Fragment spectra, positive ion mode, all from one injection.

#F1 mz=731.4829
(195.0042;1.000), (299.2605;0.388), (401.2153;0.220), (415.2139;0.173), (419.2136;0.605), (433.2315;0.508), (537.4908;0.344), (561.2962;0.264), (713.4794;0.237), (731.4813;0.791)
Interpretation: Tentative composition C37H73NaO10P+. This scan alone may not settle the call. Eluted at 639 s.

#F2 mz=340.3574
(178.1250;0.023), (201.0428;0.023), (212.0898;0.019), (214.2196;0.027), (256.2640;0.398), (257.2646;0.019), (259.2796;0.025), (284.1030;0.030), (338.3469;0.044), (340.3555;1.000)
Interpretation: Likely formula C22H45NO ([M+H]+, ion C22H46NO+). This scan alone may not settle the call. Eluted at 597 s.
Possible structures for C22H45NO [M+H]+ (probability): N-hexylhexadecanamide, CCCCCCCCCCCCCCCC(=O)NCCCCCC 43% | none of these 57%
Assigned peaks: 340.3555 = C22H46NO+ precursor | 256.2640 = C16H34NO+ (loss of C6H12)

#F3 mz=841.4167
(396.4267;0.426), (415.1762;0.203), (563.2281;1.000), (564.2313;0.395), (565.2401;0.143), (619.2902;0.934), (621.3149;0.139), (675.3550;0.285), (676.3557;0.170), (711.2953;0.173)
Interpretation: Tentatively CC(C)(C)c1cc(CCC(=O)OCC(COC(=O)CCc2ccc(O)cc2)(COC(=O)CCc2ccc(O)cc2)COC(=O)CCc2ccc(O)cc2)cc(C(C)(C)C)c1O (C49H60O12, [M+H]+). Likely class: Carboxylic acids and derivatives. This scan alone may not settle the call. Eluted at 647 s.
Possible structures for C49H60O12 [M+H]+ (probability): CC(C)(C)c1cc(CCC(=O)OCC(COC(=O)CCc2ccc(O)cc2)(COC(=O)CCc2ccc(O)cc2)COC(=O)CCc2ccc(O)cc2)cc(C(C)(C)C)c1O 59% | none of these 41%
Assigned peaks: 676.3557 = C47H48O4+• | 675.3550 = C40H51O9+ (loss of C9H10O3) | 619.2902 = C36H43O9+ | 565.2401 = C32H37O9+ | 563.2281 = C32H35O9+ | 415.1762 = C23H27O7+

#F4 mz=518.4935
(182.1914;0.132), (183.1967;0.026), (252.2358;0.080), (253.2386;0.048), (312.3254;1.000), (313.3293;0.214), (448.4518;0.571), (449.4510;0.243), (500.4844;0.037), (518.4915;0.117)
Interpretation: Tentative composition C34H64NO2+. This scan alone may not settle the call. Eluted at 641 s.
Assigned peaks: 518.4915 = C34H64NO2+ precursor | 448.4518 = C30H58NO+ (loss of C4H6O) | 312.3254 = C20H42NO+

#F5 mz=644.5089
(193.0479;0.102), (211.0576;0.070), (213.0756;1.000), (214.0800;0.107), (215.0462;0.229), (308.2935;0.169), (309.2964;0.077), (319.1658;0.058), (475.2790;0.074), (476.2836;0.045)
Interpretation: Tentatively the lipid HexCer 30:1;O2 (C36H69NO8, [M+H]+). This scan alone may not settle the call. Eluted at 620 s.
Assigned peaks: 308.2935 = C20H38NO+ | 213.0756 = C10H13O5+

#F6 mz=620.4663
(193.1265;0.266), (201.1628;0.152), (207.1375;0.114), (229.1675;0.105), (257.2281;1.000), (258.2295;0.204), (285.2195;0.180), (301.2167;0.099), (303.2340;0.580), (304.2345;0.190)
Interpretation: Tentative composition C40H62NO4+. This scan alone may not settle the call. Eluted at 606 s.

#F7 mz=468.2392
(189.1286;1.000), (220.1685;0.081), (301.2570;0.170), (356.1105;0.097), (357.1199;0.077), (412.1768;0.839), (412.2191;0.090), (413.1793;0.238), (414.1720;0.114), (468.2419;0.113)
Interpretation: Tentative composition C27H34NO6+. This scan alone may not settle the call. Eluted at 587 s.

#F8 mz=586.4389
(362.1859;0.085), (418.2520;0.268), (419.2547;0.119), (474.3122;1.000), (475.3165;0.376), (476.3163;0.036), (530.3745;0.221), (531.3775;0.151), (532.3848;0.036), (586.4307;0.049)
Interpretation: Likely formula C36H60NO3P ([M+H]+, ion C36H61NO3P+). Likely class: Benzene and substituted derivatives. Eluted at 644 s.
Possible structures for C36H60NO3P [M+H]+ (probability): CCCCN(CCCC)P(=O)(Oc1ccc(C(C)(C)C)cc1C(C)(C)C)Oc1ccc(C(C)(C)C)cc1C(C)(C)C (in silico) 11% | CC(C)(C)c1cc(C(C)(C)C)c(OP(N)(=O)Oc2c(C(C)(C)C)cc(C(C)(C)C)cc2C(C)(C)C)c(C(C)(C)C)c1 (in silico) 3% | none of these 86%
Assigned peaks: 530.3745 = C32H53NO3P+ (loss of C4H8) | 474.3122 = C28H45NO3P+ (loss of C8H16) | 418.2520 = C24H37NO3P+ (loss of C12H24) | 362.1859 = C20H29NO3P+

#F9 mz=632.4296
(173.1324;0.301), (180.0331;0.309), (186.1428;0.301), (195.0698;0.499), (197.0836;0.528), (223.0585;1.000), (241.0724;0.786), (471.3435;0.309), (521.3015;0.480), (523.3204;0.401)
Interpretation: Tentative composition C40H58NO5+. This scan alone may not settle the call. Eluted at 611 s.

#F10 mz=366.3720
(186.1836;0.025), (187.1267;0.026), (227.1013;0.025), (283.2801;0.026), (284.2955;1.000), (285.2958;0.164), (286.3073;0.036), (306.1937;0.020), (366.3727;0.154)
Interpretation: Likely formula C24H47NO ([M+H]+, ion C24H48NO+). This scan alone may not settle the call. Eluted at 623 s.
Possible structures for C24H47NO [M+H]+ (probability): N-cyclohexyloctadecanamide, CCCCCCCCCCCCCCCCCC(=O)NC1CCCCC1 23% | none of these 77%
Assigned peaks: 366.3727 = C24H48NO+ precursor | 284.2955 = C18H38NO+ (loss of C6H10)

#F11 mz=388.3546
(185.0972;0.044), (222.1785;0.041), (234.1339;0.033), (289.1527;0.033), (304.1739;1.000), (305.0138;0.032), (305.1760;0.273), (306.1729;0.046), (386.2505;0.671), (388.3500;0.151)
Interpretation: Composition C24H47NNaO+; not identified further. This ion alone may not settle the call. Some main peaks are unassigned, so the spectrum may be mixed. Eluted at 581 s.

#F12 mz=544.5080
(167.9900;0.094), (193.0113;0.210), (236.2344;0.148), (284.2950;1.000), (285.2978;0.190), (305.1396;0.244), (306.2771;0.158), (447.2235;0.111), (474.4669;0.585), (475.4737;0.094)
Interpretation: Tentative composition C36H66NO2+. Eluted at 650 s.
Assigned peaks: 474.4669 = C32H60NO+ (loss of C4H6O) | 284.2950 = C18H38NO+

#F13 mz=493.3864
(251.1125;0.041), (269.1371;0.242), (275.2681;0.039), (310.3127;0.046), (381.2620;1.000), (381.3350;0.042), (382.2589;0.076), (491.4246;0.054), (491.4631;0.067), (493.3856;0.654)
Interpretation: Formula candidates: C30H53O5+ (score 0.16, explains 40%). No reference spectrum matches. Eluted at 629 s.

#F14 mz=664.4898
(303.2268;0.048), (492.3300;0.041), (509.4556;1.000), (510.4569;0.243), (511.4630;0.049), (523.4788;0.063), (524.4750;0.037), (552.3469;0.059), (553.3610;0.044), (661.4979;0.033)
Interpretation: Tentative composition C35H71NO8P+. Likely class: Glycerophospholipids. Eluted at 602 s.
Assigned peaks: 509.4556 = C32H61O4+ (loss of C3H10NO4P)

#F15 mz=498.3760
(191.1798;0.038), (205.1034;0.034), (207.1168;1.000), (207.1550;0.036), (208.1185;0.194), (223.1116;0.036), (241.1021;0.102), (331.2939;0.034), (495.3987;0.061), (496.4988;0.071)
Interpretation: Formula candidates: C28H52NO6+ (score 0.13, explains 54%). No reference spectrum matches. Eluted at 618 s.

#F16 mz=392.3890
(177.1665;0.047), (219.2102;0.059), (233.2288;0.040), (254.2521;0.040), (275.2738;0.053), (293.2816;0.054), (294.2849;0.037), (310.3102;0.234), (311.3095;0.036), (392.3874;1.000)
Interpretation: Tentative composition C26H50NO+. This scan alone may not settle the call. Eluted at 583 s.

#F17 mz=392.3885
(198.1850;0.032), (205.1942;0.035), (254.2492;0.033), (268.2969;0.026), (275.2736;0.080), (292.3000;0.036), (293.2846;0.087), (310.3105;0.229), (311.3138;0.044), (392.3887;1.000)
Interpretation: Likely formula C26H49NO ([M+H]+, ion C26H50NO+). This scan alone may not settle the call. Eluted at 584 s.
Possible structures for C26H49NO [M+H]+ (probability): N-octyloctadeca-9,12-dienamide, CCCCCC=CCC=CCCCCCCCC(=O)NCCCCCCCC 13% | none of these 87%
Assigned peaks: 392.3887 = C26H50NO+ precursor | 310.3105 = C20H40NO+ (loss of C6H10) | 293.2846 = C20H37O+ (loss of C6H13N) | 292.3000 = C20H38N+ (loss of C6H12O) | 275.2736 = C20H35+ (loss of C6H15NO) | 205.1942 = C15H25+ (loss of C11H25NO) | 198.1850 = C12H24NO+ (loss of C14H26)

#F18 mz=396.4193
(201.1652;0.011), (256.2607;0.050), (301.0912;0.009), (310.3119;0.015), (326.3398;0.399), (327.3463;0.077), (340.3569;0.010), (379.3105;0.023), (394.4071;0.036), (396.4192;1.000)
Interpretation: Tentative composition C26H54NO+. This scan alone may not settle the call. Eluted at 640 s.

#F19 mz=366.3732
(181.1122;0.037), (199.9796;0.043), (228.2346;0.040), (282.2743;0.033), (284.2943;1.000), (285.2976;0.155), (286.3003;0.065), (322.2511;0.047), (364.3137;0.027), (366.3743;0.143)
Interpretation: Composition C24H48NO+; not identified further. This scan alone may not settle the call. Eluted at 636 s.
Assigned peaks: 366.3743 = C24H48NO+ precursor | 284.2943 = C18H38NO+ (loss of C6H10)

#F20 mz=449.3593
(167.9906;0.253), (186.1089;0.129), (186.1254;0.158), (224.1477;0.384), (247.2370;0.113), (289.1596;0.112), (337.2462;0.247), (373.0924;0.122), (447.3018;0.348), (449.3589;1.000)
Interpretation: Tentative composition C26H50NaO4+. This ion alone may not settle the call. Some main peaks are unassigned, so the spectrum may be mixed. Eluted at 605 s.

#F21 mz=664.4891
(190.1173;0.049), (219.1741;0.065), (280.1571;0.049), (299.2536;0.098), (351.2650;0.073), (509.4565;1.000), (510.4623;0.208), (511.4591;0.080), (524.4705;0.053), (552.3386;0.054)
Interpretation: Tentative composition C35H71NO8P+. Likely class: Glycerophospholipids. Eluted at 598 s.
Assigned peaks: 509.4565 = C32H61O4+ (loss of C3H10NO4P) | 351.2650 = C18H40O4P+ | 219.1741 = C15H23O+

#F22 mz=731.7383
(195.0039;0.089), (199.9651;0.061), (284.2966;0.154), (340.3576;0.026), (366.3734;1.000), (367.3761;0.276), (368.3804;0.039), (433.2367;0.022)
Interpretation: [2M+H]+ of C24H47NO; a weak lead is N-cyclohexyloctadecanamide, CCCCCCCCCCCCCCCCCC(=O)NC1CCCCC1 or something close to it. This ion alone may not settle the call. Eluted at 584 s.
Assigned peaks: 366.3734 = C24H48NO+

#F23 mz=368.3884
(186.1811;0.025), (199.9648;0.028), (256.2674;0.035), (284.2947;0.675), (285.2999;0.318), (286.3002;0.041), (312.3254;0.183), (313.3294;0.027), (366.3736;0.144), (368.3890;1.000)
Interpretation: Likely formula C24H49NO ([M+H]+, ion C24H50NO+). Likely class: Fatty Acyls. This scan alone may not settle the call. Eluted at 615 s.
Assigned peaks: 368.3890 = C24H50NO+ precursor | 312.3254 = C20H42NO+ (loss of C4H8) | 284.2947 = C18H38NO+ (loss of C6H12)

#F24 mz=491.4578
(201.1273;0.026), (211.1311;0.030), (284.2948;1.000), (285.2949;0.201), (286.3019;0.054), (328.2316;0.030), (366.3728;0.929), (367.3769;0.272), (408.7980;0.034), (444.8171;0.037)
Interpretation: Formula candidates: C31H59N2O2+ (score 0.22, explains 38%). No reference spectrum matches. Eluted at 637 s.

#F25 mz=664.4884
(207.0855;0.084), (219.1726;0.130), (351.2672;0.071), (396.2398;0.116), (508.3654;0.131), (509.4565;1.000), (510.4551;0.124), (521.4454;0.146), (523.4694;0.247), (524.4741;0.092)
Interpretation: Tentative composition C35H71NO8P+. Likely class: Glycerophospholipids. Eluted at 598 s.
Assigned peaks: 523.4694 = C33H63O4+ (loss of C2H8NO4P) | 509.4565 = C32H61O4+ (loss of C3H10NO4P)

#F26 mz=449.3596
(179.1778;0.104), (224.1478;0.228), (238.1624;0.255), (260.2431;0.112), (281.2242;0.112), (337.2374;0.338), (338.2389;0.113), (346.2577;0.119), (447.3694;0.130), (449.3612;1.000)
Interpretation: Composition C26H50NaO4+; not identified further. This ion alone may not settle the call. Eluted at 606 s.

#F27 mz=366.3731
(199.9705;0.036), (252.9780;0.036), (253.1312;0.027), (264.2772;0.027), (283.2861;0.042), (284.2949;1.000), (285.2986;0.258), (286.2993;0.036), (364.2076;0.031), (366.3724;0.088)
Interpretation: Composition C24H48NO+; not identified further. This scan alone may not settle the call. Eluted at 637 s.
Assigned peaks: 284.2949 = C18H38NO+ (loss of C6H10)

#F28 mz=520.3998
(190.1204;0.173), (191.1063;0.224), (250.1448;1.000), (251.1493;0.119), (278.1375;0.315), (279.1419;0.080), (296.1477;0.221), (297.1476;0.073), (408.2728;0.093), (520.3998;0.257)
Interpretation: Tentative composition C31H54NO5+. This scan alone may not settle the call. Eluted at 577 s.

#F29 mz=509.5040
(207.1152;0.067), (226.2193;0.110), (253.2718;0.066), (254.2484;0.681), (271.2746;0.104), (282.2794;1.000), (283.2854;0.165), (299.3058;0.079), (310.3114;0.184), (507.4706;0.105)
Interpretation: [M+H]+ of C32H64N2O2; a weak lead is N-[2-(tetradecanoylamino)ethyl]hexadecanamide, CCCCCCCCCCCCCCCC(=O)NCCNC(=O)CCCCCCCCCCCCC or something close to it. This scan alone may not settle the call. Eluted at 637 s.
Possible structures for C32H64N2O2 [M+H]+ (probability): N-[2-(tetradecanoylamino)ethyl]hexadecanamide, CCCCCCCCCCCCCCCC(=O)NCCNC(=O)CCCCCCCCCCCCC 68% | none of these 32%
Assigned peaks: 310.3114 = C20H40NO+ (loss of C12H25NO) | 299.3058 = C18H39N2O+ | 282.2794 = C18H36NO+ | 271.2746 = C16H35N2O+ | 254.2484 = C16H32NO+

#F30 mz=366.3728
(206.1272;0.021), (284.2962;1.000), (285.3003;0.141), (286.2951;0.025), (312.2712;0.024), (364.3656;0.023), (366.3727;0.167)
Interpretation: Composition C24H48NO+; not identified further. This scan alone may not settle the call. Eluted at 598 s.

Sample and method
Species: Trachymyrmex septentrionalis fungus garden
Instrument: maXis
This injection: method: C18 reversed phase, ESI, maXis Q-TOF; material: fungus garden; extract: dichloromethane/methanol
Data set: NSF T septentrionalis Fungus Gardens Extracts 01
